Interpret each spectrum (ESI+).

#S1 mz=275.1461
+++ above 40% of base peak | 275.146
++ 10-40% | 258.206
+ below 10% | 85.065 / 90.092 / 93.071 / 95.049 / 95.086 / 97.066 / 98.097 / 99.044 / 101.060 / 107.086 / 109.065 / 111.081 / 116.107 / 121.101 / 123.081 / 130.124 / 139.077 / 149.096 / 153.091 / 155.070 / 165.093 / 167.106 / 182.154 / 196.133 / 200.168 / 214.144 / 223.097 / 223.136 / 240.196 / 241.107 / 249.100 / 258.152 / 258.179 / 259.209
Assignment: The ion is C11H24NaO6+. Another ion of the same compound would help confirm this. Retention time: 109 s.

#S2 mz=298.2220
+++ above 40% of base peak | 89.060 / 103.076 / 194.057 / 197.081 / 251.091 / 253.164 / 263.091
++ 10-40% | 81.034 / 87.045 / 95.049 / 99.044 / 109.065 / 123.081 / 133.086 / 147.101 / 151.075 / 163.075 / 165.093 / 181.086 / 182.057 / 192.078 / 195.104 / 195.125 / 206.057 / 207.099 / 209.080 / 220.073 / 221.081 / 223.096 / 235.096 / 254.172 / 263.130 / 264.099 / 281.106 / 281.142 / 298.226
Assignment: Tentative composition C13H32NO6+. This scan alone may not settle the call. Some main peaks are unassigned, so the spectrum may be mixed. Retention time: 110 s.

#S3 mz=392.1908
+++ above 40% of base peak | 167.070 [C9H11O3+] / 213.112 [C11H17O4+]
++ 10-40% | 107.049 [C7H7O+] / 149.023 [C8H5O3+] / 163.075 [C10H11O2+] / 195.101 [C11H15O3+] / 214.115
+ below 10% | 85.029 [C4H5O2+] / 135.080 / 150.027 / 164.079 / 167.034 / 168.074 / 196.105 / 203.070 / 231.065
Assignment: [M+NH4]+ of C17H26O9; a weak lead is Dihydrosyringin, COc1cc(CCCO)cc(OC)c1OC1OC(CO)C(O)C(O)C1O or something close to it. Confidence 0.62. Retention time: 110 s.
Candidates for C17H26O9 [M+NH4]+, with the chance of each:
Dihydrosyringin, COc1cc(CCCO)cc(OC)c1OC1OC(CO)C(O)C(O)C1O, p=62%
other, p=38%

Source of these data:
Source given for the study: Bike
MS platform: Q Exactive
Preparation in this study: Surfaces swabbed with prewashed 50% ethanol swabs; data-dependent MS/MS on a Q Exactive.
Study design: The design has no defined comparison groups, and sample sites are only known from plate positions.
Setting: bike and helmet surfaces
Material: swab of bike, helmet or lock surface
Extract: 50% ethanol swab
Project: Wide MS Course Human Habitat Group 1
